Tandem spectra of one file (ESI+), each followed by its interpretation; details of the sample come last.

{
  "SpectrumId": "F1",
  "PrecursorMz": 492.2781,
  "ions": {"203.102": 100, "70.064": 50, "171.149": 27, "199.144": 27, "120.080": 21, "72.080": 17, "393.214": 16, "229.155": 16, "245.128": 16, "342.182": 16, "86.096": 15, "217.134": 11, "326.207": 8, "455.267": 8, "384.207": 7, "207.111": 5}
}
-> Small ions: 86.096 C5H12N+, 72.080 C4H10N+, 70.064 C4H8N+. Possible markers: 86.096 (leucine or isoleucine immonium), 70.064 (proline immonium). No formula scored well. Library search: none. Retention 352 s.

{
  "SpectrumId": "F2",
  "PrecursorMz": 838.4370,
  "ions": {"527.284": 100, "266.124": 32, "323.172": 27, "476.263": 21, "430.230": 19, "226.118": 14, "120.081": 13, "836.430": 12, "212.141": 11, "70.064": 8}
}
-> Small ions: 120.081 C8H10N+, 70.064 C4H8N+. No formula scored well. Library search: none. Retention 353 s.

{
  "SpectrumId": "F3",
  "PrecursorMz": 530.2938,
  "ions": {"229.154": [100, "C11H21N2O3+"], "155.081": [54, "C7H11N2O2+"], "127.086": [52, "C6H11N2O+"], "186.123": [52, "C8H16N3O2+"], "70.064": [51, "C4H8N+"], "284.125": 44, "530.297": [42, "C27H40N5O6+ (precursor)"], "214.118": [38, "C9H16N3O3+"], "219.134": [34, "C9H19N2O4+"], "86.096": [23, "C5H12N+"], "132.101": [22, "C6H14NO2+"], "120.080": [15, "C8H10N+"], "302.151": [10, "C16H20N3O3+"], "169.097": [9, "C8H13N2O2+"], "102.055": [7, "C4H8NO2+"], "187.126": 6, "201.123": [5, "C9H17N2O3+"]}
}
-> [M+H]+ of C27H39N5O6; a weak lead is CCC(C)C(NC(=O)C1CCCN1C(=O)C(Cc1ccccc1)NC(=O)C1CCCN1C(=O)CN)C(=O)O or something close to it. Class: Polypeptides. Retention 355 s.
Structure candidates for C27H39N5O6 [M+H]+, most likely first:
  CCC(C)C(NC(=O)C1CCCN1C(=O)C(Cc1ccccc1)NC(=O)C1CCCN1C(=O)CN)C(=O)O: 0.41
  CC(C)CC(NC(=O)C1CCCN1C(=O)C(Cc1ccccc1)NC(=O)C1CCCN1C(=O)CN)C(=O)O: 0.18
  something else: 0.41

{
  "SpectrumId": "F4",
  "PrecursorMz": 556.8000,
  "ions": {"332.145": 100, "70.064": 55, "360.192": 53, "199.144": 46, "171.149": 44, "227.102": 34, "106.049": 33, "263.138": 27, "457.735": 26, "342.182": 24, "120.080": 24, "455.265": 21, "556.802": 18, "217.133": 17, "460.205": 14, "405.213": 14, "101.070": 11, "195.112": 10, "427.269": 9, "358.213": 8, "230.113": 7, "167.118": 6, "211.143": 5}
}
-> Small ions: 106.049 C3H8NO3+, 101.070 C4H9N2O+, 70.064 C4H8N+. Possible markers: 70.064 (proline immonium). No formula scored well. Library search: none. Retention 355 s.

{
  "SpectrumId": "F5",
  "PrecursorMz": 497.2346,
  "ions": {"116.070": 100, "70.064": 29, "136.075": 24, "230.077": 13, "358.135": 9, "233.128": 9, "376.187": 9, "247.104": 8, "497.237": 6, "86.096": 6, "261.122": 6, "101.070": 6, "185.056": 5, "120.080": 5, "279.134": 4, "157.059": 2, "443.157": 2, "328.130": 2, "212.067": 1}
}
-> Small ions: 116.070 C5H10NO2+, 101.070 C4H9N2O+, 86.096 C5H12N+, 70.064 C4H8N+. Possible markers: 70.064 (proline immonium). No formula scored well. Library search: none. Retention 361 s.

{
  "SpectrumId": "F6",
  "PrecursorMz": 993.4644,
  "ions": {"993.467": [100, "C47H65N10O14+ (precursor)"], "261.124": 56, "358.136": 48, "233.128": [33, "C13H17N2O2+"], "376.187": 31, "505.204": 26, "230.077": 12, "618.289": 10, "279.134": 10, "247.103": 9, "359.139": 9, "489.271": 8, "477.210": 7, "488.178": 7, "460.183": 7, "276.134": 6, "116.070": [6, "C5H10NO2+"], "377.189": 6, "341.110": 5, "389.218": 5, "590.295": 4, "374.208": 4, "573.268": 4, "471.152": 4, "211.144": [4, "C11H19N2O2+"], "601.264": 4, "343.161": 3, "443.160": 3, "584.237": 3, "184.071": [3, "C7H10N3O3+"], "70.064": [3, "C4H8N+"], "248.140": [3, "C13H18N3O2+"], "330.140": 3, "136.075": [3, "C8H10NO+"], "426.199": 3, "86.096": [2, "C5H12N+"]}
}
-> Best ion formula, uncertain: C47H65N10O14+. Retention 361 s.

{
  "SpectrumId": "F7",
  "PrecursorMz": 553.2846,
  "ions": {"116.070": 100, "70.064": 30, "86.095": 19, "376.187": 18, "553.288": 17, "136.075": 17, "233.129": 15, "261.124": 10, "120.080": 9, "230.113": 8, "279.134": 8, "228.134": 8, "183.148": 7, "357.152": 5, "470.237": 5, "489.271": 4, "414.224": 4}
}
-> Small ions: 116.070 C5H10NO2+, 86.095 C5H12N+, 70.064 C4H8N+. Possible markers: 86.095 (leucine or isoleucine immonium), 70.064 (proline immonium). No formula scored well. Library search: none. Retention 362 s.

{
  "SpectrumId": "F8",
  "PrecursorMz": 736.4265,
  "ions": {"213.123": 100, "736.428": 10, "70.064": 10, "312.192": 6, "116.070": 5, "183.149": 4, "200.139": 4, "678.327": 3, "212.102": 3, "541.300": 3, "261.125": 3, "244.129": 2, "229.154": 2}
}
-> Small ions: 70.064 C4H8N+. No formula scored well. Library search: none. Retention 365 s.

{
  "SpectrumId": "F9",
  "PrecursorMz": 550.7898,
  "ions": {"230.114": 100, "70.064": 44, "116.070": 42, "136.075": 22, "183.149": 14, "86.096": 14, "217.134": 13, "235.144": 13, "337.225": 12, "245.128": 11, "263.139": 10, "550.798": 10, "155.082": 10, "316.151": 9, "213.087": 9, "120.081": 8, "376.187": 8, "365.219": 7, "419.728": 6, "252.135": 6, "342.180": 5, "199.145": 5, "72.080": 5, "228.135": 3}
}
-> Small ions: 120.081 C8H10N+, 116.070 C5H10NO2+, 86.096 C5H12N+, 70.064 C4H8N+. Possible markers: 70.064 (proline immonium). No formula scored well. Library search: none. Retention 366 s.

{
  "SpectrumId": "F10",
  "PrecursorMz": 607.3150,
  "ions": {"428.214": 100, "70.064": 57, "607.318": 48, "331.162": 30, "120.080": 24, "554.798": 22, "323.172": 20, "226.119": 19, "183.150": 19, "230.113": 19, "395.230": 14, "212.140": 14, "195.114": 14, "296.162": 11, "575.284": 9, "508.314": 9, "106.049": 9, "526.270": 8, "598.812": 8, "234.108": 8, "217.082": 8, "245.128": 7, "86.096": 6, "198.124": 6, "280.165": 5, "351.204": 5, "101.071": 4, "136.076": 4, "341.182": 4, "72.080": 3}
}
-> Small ions: 106.049 C3H8NO3+, 86.096 C5H12N+, 70.064 C4H8N+. Possible markers: 70.064 (proline immonium). No formula scored well. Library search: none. Retention 366 s.

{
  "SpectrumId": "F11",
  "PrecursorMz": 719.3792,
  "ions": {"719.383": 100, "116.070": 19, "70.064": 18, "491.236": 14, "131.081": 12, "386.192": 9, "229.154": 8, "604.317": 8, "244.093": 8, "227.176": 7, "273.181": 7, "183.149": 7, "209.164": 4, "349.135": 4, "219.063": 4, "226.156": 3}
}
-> Small ions: 116.070 C5H10NO2+, 70.064 C4H8N+. Possible markers: 70.064 (proline immonium). No formula scored well. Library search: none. Retention 367 s.

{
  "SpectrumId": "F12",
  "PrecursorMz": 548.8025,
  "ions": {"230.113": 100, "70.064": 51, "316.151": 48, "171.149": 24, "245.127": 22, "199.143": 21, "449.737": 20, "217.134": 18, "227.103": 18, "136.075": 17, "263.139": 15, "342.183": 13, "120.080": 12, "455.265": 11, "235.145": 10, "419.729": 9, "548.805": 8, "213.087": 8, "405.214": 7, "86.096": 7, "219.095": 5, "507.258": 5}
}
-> Small ions: 86.096 C5H12N+, 70.064 C4H8N+. Possible markers: 70.064 (proline immonium). No formula scored well. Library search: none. Retention 368 s.

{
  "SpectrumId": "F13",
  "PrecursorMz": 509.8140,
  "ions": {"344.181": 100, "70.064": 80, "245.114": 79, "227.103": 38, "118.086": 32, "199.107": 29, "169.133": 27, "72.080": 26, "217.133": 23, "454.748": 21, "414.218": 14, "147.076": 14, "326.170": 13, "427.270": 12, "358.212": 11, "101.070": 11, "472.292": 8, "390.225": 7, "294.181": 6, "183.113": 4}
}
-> Small ions: 118.086 C5H12NO2+, 101.070 C4H9N2O+, 72.080 C4H10N+, 70.064 C4H8N+. Possible markers: 70.064 (proline immonium). No formula scored well. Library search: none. Retention 369 s.

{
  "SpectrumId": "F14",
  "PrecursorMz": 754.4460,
  "ions": {"754.449": [100, "C39H60N7O8+ (precursor)"], "360.192": 97, "197.128": [78, "C10H17N2O2+"], "263.139": [71, "C14H19N2O3+"], "296.197": [60, "C15H26N3O3+"], "169.133": [29, "C9H17N2O+"], "70.064": [18, "C4H8N+"], "215.139": [10, "C10H19N2O3+"], "126.055": [7, "C6H8NO2+"], "395.265": 6, "229.154": [6, "C11H21N2O3+"], "367.268": 5, "171.150": 3, "86.095": 3, "653.363": 3, "244.128": 3, "340.160": 2}
}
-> Ion C39H60N7O8+, likely [M+H]+ of C39H59N7O8; structure open. Class: Polypeptides. Retention 371 s.
Structure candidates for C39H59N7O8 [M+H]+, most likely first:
  CC(C)C(N)C(=O)N1CCCC1C(=O)NC(C(=O)NC(C(=O)N1CCCC1C(=O)N1CCCC1C(=O)NC(Cc1ccccc1)C(=O)O)C(C)C)C(C)C (in silico): 0.12
  something else: 0.88

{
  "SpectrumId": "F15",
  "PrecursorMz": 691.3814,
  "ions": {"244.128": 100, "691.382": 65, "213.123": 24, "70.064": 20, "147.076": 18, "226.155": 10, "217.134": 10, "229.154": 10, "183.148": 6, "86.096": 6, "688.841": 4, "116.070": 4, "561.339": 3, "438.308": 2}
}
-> Small ions: 86.096 C5H12N+, 70.064 C4H8N+. Possible markers: 70.064 (proline immonium). No formula scored well. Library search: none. Retention 371 s.

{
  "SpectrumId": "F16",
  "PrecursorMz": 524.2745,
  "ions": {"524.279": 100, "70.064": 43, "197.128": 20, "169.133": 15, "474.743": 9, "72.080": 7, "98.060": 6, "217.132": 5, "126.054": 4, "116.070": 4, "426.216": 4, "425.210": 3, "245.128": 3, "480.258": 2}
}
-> Small ions: 116.070 C5H10NO2+, 72.080 C4H10N+, 70.064 C4H8N+. Possible markers: 70.064 (proline immonium). No formula scored well. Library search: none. Retention 372 s.

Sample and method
Sample origin: Burkholderia dolosa
MS platform: impact II
Strain: AU0645
Treatment: untreated control
Time: 24 h
Extract: solid-phase extraction
Medium: LB
Study: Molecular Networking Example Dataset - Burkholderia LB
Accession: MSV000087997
